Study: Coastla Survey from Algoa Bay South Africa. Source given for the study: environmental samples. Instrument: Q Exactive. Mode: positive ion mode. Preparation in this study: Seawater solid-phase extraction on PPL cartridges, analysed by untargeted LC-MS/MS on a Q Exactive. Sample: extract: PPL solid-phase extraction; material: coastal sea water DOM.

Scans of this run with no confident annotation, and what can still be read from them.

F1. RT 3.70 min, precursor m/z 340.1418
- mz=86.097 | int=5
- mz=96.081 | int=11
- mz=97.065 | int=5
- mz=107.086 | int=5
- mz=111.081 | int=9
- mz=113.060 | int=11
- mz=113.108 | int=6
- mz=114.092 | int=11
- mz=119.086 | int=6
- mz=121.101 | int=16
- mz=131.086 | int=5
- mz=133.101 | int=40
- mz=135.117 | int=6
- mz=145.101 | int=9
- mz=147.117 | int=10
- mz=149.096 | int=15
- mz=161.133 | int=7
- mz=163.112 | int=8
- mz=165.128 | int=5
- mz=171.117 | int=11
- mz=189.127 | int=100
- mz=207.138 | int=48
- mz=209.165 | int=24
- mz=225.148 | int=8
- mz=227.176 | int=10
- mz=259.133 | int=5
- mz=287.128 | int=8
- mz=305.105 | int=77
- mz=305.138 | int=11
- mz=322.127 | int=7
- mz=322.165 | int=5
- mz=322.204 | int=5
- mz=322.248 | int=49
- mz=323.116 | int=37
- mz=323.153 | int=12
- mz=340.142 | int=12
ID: Ion formula probably C13H26NO7S+.

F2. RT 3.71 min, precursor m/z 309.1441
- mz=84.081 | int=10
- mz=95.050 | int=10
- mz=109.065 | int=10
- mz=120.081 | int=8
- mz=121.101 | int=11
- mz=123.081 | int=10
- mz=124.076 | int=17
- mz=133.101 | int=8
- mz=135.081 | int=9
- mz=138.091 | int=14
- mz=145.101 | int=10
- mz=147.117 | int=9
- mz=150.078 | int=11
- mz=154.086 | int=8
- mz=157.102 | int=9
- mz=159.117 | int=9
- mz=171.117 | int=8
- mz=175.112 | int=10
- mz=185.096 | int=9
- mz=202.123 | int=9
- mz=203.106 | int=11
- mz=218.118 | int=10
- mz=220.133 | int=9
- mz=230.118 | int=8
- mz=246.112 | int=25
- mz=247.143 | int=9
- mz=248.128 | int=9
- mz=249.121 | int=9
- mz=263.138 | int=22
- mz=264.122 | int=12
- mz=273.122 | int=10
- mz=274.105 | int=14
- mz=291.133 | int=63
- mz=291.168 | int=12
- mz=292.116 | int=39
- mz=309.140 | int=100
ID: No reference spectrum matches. No formula scored well. Low-mass fragments fit 157.102 C12H13+, 154.086 C8H12NO2+, 150.078 C6H8N5+, 147.117 C11H15+, 135.081 C9H11O+, 124.076 C7H10NO+, 123.081 C8H11O+, 121.101 C9H13+, 120.081 C8H10N+, 109.065 C7H9O+, 95.050 C6H7O+, 84.081 C5H10N+. Possible markers: 84.081 (lysine or pipecolate immonium).

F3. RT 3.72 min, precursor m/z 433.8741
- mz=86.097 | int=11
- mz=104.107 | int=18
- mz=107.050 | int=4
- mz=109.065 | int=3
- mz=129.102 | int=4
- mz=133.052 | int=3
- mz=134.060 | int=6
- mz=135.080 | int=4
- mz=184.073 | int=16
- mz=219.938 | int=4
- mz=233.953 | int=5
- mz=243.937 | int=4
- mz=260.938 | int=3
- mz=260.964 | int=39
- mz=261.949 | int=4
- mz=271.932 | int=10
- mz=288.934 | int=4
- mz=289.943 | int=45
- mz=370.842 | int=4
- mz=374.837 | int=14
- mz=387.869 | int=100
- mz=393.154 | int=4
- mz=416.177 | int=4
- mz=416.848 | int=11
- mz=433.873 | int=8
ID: Reads as inorganic or metal-containing ion.

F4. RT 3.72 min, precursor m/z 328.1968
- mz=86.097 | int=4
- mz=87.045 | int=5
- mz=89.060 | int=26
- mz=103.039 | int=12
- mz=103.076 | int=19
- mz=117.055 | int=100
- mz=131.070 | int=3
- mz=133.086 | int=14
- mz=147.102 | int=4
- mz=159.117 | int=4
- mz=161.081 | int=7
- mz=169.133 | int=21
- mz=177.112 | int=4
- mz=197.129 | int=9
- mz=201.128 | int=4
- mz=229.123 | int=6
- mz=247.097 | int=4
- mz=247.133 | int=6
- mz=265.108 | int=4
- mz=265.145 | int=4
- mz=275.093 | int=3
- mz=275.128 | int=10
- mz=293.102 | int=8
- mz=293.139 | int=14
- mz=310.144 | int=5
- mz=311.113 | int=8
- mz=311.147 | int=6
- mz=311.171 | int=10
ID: Tentatively COC(=O)COCCOCCOCCOCCOCCO or a related isomer (C13H26O8, [M+NH4]+).
Structure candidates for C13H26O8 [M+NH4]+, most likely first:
0.23 COC(=O)COCCOCCOCCOCCOCCO
0.77 none of these
Fragment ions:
311.171 C13H27O8+
177.112 C8H17O4+
161.081 C7H13O4+
147.102 C7H15O3+
117.055 C5H9O3+
103.076 C5H11O2+
103.039 C4H7O3+
89.060 C4H9O2+
87.045 C4H7O2+

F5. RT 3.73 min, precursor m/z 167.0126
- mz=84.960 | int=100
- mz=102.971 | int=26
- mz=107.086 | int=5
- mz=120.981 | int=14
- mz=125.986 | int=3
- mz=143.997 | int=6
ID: Reads as inorganic or metal-containing ion.

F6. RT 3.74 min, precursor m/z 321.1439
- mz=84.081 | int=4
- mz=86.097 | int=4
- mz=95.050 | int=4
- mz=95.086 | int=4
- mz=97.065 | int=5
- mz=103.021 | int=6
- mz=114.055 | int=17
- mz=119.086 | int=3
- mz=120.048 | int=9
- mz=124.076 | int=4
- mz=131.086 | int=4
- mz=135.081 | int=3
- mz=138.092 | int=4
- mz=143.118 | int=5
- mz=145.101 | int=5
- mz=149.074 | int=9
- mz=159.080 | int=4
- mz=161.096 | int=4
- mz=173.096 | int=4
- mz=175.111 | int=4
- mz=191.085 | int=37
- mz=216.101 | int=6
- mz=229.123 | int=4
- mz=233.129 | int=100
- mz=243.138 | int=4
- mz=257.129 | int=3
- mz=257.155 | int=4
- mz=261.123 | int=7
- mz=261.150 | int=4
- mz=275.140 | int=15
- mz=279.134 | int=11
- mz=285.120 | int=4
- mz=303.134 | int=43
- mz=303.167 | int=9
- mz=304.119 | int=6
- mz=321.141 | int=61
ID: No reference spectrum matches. No formula scored well. Mass differences fit H2O to 303.134, C2H2O to 279.134, CH2O2 to 275.140. Low-mass fragments fit 114.055 C5H8NO2+, 97.065 C6H9O+.

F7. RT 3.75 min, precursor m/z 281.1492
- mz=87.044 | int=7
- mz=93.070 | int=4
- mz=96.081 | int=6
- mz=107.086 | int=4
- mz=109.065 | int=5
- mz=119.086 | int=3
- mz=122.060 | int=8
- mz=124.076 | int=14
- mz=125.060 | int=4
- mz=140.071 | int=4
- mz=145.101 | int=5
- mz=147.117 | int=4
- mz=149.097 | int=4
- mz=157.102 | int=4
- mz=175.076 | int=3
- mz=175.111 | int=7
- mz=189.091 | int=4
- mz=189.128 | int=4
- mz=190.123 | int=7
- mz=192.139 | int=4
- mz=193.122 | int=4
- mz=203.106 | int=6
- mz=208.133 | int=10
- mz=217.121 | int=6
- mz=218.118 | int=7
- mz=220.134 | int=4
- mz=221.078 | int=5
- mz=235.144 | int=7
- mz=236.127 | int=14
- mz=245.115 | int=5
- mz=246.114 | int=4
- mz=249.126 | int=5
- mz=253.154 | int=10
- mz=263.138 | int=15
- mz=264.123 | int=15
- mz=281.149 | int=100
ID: Composition C14H21N2O4+; not identified further.
Fragment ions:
281.149 C14H21N2O4+ (precursor)
253.154 C13H21N2O3+
235.144 C13H19N2O2+
220.134 C13H18NO2+
218.118 C13H16NO2+
208.133 C12H18NO2+
193.122 C12H17O2+
192.139 C12H18NO+
190.123 C12H16NO+
189.128 C13H17O+
189.091 C12H13O2+
175.111 C12H15O+
175.076 C11H11O2+
157.102 C12H13+
149.097 C10H13O+
147.117 C11H15+
145.101 C11H13+
140.071 C7H10NO2+
125.060 C7H9O2+
124.076 C7H10NO+
122.060 C7H8NO+
119.086 C9H11+
109.065 C7H9O+
107.086 C8H11+
96.081 C6H10N+
93.070 C7H9+
87.044 C4H7O2+

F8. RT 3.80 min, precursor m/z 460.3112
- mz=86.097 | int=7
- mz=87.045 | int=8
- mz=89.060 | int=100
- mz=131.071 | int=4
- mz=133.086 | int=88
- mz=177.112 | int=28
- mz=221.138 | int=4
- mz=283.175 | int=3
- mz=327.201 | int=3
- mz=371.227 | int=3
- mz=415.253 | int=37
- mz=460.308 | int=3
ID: Tentatively PEG-10EO, CCOCCOCCOCCOCCOCCOCCOCCOCCOCCO (C20H42O10, [M+NH4]+).
Structure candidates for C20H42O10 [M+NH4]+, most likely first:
0.53 PEG-10EO, CCOCCOCCOCCOCCOCCOCCOCCOCCOCCO
0.47 none of these
Fragment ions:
460.308 C20H46NO10+ (precursor)
415.253 C18H39O10+
221.138 C10H21O5+
177.112 C8H17O4+
131.071 C6H11O3+
89.060 C4H9O2+
87.045 C4H7O2+

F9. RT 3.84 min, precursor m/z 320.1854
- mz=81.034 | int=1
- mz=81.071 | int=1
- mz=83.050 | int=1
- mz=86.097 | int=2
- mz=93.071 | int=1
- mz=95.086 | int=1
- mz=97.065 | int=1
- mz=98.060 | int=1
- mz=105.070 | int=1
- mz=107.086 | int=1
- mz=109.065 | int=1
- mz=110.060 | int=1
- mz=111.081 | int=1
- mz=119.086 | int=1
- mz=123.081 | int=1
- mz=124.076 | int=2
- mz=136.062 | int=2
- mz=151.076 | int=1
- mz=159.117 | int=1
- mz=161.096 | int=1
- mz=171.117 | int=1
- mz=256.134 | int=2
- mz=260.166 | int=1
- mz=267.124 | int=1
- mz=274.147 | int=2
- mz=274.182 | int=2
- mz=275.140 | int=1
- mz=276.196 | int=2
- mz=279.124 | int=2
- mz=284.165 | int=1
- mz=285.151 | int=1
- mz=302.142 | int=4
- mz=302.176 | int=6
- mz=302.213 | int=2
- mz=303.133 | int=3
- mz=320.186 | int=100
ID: Likely formula C18H25NO4 ([M+H]+, ion C18H26NO4+).
Structure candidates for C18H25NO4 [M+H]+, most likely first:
0.29 COc1ccc(N(C)C(=O)CC2(CC(=O)O)CCCCC2)cc1
0.71 none of these
Fragment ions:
320.186 C18H26NO4+ (precursor)
302.176 C18H24NO3+
284.165 C18H22NO2+
276.196 C17H26NO2+
260.166 C16H22NO2+
256.134 C16H18NO2+
171.117 C13H15+
161.096 C11H13O+
159.117 C12H15+
151.076 C9H11O2+
124.076 C7H10NO+
123.081 C8H11O+
119.086 C9H11+
111.081 C7H11O+
110.060 C6H8NO+
109.065 C7H9O+
107.086 C8H11+
105.070 C8H9+
98.060 C5H8NO+
97.065 C6H9O+
95.086 C7H11+
93.071 C7H9+
86.097 C5H12N+
83.050 C5H7O+
81.071 C6H9+
81.034 C5H5O+

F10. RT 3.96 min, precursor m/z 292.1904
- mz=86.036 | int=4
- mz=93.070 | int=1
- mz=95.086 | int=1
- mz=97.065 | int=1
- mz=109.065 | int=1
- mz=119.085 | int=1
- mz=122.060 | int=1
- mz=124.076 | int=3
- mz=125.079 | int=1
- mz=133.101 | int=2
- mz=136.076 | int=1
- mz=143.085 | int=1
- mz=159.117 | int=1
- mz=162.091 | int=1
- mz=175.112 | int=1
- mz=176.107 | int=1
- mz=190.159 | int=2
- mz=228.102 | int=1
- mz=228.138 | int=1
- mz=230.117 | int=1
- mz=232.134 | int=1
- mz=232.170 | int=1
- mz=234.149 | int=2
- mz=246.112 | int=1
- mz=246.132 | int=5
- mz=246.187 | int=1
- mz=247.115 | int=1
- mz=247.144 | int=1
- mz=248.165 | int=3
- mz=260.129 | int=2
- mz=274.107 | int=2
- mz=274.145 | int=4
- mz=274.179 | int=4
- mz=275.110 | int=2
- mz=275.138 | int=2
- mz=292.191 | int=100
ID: Ion formula probably C17H26NO3+.
Fragment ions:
292.191 C17H26NO3+ (precursor)
248.165 C15H22NO2+
234.149 C14H20NO2+
232.170 C15H22NO+
232.134 C14H18NO2+
228.138 C15H18NO+
190.159 C13H20N+
176.107 C11H14NO+
175.112 C12H15O+
162.091 C10H12NO+
159.117 C12H15+
143.085 C11H11+
136.076 C8H10NO+
124.076 C7H10NO+
122.060 C7H8NO+
119.085 C9H11+
109.065 C7H9O+
97.065 C6H9O+
95.086 C7H11+
93.070 C7H9+

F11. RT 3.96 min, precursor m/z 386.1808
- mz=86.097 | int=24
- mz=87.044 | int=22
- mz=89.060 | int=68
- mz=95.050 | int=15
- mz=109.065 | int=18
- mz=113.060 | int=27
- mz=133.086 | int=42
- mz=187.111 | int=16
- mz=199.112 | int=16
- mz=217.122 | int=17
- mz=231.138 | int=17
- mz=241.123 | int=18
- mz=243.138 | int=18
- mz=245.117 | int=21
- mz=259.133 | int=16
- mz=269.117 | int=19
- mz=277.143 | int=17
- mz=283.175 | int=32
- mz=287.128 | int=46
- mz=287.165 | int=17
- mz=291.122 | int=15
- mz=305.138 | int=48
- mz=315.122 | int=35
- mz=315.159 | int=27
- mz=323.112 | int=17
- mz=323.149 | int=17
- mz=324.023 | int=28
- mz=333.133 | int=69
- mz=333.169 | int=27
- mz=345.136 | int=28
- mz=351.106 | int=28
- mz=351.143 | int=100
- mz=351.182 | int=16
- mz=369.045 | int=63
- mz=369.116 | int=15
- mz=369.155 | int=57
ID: Composition C18H28NO8+; not identified further.
Fragment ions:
369.155 C18H25O8+
333.133 C18H21O6+
323.149 C17H23O6+
305.138 C17H21O5+
291.122 C16H19O5+
287.128 C17H19O4+
277.143 C16H21O4+
269.117 C17H17O3+
259.133 C16H19O3+
245.117 C15H17O3+
243.138 C16H19O2+
241.123 C16H17O2+
231.138 C15H19O2+
217.122 C14H17O2+
199.112 C14H15O+
113.060 C6H9O2+
109.065 C7H9O+
95.050 C6H7O+
89.060 C4H9O2+
87.044 C4H7O2+

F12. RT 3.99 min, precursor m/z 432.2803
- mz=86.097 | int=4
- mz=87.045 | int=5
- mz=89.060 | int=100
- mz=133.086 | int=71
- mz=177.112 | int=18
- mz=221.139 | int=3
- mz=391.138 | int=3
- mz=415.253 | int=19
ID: [M+NH4]+ of C18H38O10, probably Nonaethylene glycol, OCCOCCOCCOCCOCCOCCOCCOCCOCCO.
Structure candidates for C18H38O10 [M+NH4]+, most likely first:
0.86 Nonaethylene glycol, OCCOCCOCCOCCOCCOCCOCCOCCOCCO
0.14 none of these
Fragment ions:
177.112 C8H17O4+ from *CCOCCOCCOCCO
89.060 C4H9O2+ from *CCOCCO
87.045 C4H7O2+

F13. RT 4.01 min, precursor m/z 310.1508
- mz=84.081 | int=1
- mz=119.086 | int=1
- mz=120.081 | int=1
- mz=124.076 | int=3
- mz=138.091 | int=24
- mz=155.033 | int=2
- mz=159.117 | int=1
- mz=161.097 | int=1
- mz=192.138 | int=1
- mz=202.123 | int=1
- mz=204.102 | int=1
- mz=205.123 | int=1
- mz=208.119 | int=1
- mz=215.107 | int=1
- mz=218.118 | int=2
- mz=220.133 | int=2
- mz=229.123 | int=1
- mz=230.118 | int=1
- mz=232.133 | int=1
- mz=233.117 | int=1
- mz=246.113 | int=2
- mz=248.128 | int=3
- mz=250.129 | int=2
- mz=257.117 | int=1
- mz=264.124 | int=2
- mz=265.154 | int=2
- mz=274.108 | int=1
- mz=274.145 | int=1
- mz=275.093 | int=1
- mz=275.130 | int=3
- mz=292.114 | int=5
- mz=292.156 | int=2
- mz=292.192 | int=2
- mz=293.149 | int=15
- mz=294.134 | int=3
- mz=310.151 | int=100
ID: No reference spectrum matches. No formula scored well. Low-mass fragments fit 159.117 C12H15+, 138.091 C8H12NO+.

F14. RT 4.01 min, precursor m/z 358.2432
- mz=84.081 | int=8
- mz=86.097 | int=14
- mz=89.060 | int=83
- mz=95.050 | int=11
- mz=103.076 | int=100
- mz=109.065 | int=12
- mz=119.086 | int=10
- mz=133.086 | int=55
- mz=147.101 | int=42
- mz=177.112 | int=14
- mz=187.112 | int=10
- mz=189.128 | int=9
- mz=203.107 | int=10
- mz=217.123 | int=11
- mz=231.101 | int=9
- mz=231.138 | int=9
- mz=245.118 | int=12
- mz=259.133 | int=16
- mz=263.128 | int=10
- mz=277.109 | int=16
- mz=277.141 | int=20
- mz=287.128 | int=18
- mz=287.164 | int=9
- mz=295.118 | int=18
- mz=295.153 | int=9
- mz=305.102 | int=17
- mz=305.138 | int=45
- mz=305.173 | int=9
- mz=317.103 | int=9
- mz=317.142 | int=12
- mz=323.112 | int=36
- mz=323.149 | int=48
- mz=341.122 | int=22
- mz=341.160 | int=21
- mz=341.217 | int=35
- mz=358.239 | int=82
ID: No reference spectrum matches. No formula scored well. Mass differences fit NH3 to 341.217. Low-mass fragments fit 147.101 C7H15O3+, 119.086 C9H11+, 109.065 C7H9O+, 103.076 C5H11O2+, 95.050 C6H7O+, 89.060 C4H9O2+, 86.097 C5H12N+, 84.081 C5H10N+. Possible markers: 89.060 (polyethylene glycol unit).

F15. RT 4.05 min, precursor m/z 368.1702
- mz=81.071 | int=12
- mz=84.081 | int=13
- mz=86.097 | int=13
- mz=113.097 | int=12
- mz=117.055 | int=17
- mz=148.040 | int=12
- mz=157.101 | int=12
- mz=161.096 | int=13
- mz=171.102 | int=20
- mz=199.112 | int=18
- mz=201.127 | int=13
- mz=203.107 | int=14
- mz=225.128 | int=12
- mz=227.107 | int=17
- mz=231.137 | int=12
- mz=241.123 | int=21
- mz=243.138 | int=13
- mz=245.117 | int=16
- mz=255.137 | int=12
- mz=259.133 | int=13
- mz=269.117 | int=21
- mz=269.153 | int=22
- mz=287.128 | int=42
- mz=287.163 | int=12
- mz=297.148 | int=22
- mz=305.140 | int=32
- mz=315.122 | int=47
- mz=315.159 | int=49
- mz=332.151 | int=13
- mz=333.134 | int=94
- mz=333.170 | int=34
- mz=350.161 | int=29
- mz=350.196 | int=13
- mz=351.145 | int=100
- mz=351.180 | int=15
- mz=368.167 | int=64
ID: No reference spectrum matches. No formula scored well. Mass differences fit NH3 to 351.145, H2O to 350.161, H2O + NH3 to 333.134, 2 H2O to 332.151. Low-mass fragments fit 171.102 C9H15O3+, 157.101 C12H13+, 117.055 C5H9O3+, 113.097 C7H13O+, 86.097 C5H12N+, 84.081 C5H10N+.

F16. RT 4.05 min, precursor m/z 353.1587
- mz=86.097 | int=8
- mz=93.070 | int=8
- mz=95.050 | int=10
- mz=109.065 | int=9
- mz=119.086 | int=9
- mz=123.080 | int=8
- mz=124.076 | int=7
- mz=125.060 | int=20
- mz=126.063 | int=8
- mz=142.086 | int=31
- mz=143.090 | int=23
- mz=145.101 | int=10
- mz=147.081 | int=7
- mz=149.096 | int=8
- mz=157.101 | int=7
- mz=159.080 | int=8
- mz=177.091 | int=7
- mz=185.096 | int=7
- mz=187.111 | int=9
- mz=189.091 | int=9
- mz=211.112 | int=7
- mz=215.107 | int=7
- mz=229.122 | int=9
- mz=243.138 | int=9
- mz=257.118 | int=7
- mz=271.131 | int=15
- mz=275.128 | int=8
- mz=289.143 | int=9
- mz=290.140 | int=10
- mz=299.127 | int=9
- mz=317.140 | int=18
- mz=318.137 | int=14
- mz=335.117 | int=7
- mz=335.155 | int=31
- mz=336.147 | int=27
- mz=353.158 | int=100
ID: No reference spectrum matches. No formula scored well. Mass differences fit 3 H2O to 299.127, CH2O2 + H2O to 289.143. Low-mass fragments fit 157.101 C12H13+, 149.096 C10H13O+, 145.101 C11H13+, 142.086 C7H12NO2+, 125.060 C7H9O2+, 124.076 C7H10NO+, 123.080 C8H11O+, 119.086 C9H11+, 109.065 C7H9O+, 95.050 C6H7O+, 93.070 C7H9+, 86.097 C5H12N+. Possible markers: 86.097 (leucine or isoleucine immonium).
